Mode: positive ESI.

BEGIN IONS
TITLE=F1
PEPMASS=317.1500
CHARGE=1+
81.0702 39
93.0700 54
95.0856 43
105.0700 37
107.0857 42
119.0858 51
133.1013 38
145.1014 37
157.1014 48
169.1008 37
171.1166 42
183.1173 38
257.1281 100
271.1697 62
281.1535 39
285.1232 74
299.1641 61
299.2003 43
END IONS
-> Likely formula C17H20N2O4 ([M+H]+, ion C17H21N2O4+). A better scan would help confirm this. It comes off at 424 s.
Assigned peaks: 81.0702 C6H9+ | 93.0700 C7H9+ | 95.0856 C7H11+ | 105.0700 C8H9+ | 107.0857 C8H11+ | 119.0858 C9H11+ | 133.1013 C10H13+ | 145.1014 C11H13+ | 157.1014 C12H13+ | 169.1008 C13H13+ | 171.1166 C13H15+ | 183.1173 C14H15+ | 257.1281 C15H17N2O2+ | 285.1232 C16H17N2O3+

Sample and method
Source given for the study: environmental samples
MS platform: Q Exactive
Study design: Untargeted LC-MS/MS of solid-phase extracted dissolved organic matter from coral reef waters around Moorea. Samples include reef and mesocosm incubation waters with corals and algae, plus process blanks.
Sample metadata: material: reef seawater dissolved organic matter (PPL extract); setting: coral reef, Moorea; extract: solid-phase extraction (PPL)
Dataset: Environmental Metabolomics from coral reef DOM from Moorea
